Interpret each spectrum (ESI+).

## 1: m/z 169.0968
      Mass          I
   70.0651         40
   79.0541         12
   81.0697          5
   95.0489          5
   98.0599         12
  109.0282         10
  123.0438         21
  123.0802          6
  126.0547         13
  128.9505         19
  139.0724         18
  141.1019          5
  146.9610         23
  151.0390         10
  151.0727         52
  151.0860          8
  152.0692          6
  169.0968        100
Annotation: Ion formula C8H13N2O2+; adduct and structure open. Retention time: 30 s.

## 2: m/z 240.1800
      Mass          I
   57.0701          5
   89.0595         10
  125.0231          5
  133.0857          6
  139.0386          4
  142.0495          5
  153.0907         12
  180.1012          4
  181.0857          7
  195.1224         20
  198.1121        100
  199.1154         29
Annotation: Tentative composition C10H26NO5+. This scan alone may not settle the call. Much of the strong signal is not assigned to this ion. Retention time: 31 s.

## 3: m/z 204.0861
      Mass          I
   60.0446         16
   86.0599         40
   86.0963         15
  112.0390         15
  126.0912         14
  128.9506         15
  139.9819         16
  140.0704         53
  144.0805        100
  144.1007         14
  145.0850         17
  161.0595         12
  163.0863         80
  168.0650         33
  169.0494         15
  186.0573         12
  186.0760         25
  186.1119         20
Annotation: Ion formula C8H14NO5+; adduct and structure open. This scan alone may not settle the call. Retention time: 32 s.

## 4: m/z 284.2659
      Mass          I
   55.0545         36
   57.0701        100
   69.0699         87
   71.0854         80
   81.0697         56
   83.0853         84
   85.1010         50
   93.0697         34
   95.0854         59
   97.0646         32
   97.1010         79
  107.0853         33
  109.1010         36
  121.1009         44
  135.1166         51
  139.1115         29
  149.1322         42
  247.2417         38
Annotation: Ion formula C18H35O2+; adduct and structure open. What was isolated is the M+1 isotope of that ion. Retention time: 32 s.

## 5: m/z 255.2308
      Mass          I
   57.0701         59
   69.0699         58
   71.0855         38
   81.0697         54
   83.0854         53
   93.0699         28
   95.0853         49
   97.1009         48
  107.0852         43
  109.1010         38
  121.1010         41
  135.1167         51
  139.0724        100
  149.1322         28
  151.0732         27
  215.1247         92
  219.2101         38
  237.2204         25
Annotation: Ion formula C16H31O2+; adduct and structure open. Retention time: 32 s.
Peak assignments: m/z 237.2204 C16H29O+; m/z 219.2101 C16H27+; m/z 135.1167 C10H15+; m/z 109.1010 C8H13+; m/z 107.0852 C8H11+; m/z 97.1009 C7H13+; m/z 95.0853 C7H11+; m/z 93.0699 C7H9+; m/z 83.0854 C6H11+; m/z 81.0697 C6H9+; m/z 71.0855 C5H11+; m/z 69.0699 C5H9+; m/z 57.0701 C4H9+

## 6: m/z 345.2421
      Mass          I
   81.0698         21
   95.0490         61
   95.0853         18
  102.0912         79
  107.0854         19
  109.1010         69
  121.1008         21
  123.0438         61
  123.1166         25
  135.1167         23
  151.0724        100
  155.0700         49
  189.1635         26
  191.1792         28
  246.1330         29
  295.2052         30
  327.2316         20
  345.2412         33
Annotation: Ion formula C22H33O3+; adduct and structure open. Class: Prenol lipids. Retention time: 33 s.
Peak assignments: m/z 345.2412 C22H33O3+ (precursor); m/z 327.2316 C22H31O2+; m/z 295.2052 C21H27O+; m/z 191.1792 C14H23+; m/z 189.1635 C14H21+; m/z 155.0700 C8H11O3+; m/z 135.1167 C10H15+; m/z 123.1166 C9H15+; m/z 123.0438 C7H7O2+; m/z 109.1010 C8H13+; m/z 107.0854 C8H11+; m/z 95.0853 C7H11+; m/z 95.0490 C6H7O+; m/z 81.0698 C6H9+

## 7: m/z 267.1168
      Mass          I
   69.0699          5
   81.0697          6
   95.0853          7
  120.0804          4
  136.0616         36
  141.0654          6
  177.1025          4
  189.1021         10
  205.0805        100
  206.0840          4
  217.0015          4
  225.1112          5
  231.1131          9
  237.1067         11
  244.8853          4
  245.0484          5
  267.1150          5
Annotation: Likely formula C8H16N6O3 ([M+Na]+, ion C8H16N6NaO3+). This scan alone may not settle the call. Retention time: 34 s.
Peak assignments: m/z 267.1150 C8H16N6NaO3+ (precursor); m/z 237.1067 C7H14N6NaO2+; m/z 205.0805 C6H10N6NaO+; m/z 141.0654 C6H9N2O2+; m/z 136.0616 C5H6N5+
Structure candidates for C8H16N6O3 [M+Na]+, most likely first: 0.34 COCN(COC)c1nc(N)nc(NCO)n1; 0.07 COCNc1nc(NCO)nc(NCOC)n1; 0.04 COCNc1nc(N)nc(N(CO)COC)n1; 0.55 not listed

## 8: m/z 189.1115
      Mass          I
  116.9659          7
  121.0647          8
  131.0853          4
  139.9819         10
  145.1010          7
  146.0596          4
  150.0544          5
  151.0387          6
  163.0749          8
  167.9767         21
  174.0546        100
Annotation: Ion formula C9H17O4+; adduct and structure open. This scan alone may not settle the call. Much of the strong signal is not assigned to this ion. Retention time: 35 s.

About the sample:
Sample origin: Alternaria
Instrument: Q Exactive
Extract: ethyl acetate
Time: 3 weeks
Method: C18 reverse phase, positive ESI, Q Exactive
Material: fungal culture extract
Title: Chemical and Genetic Fungal Diversity
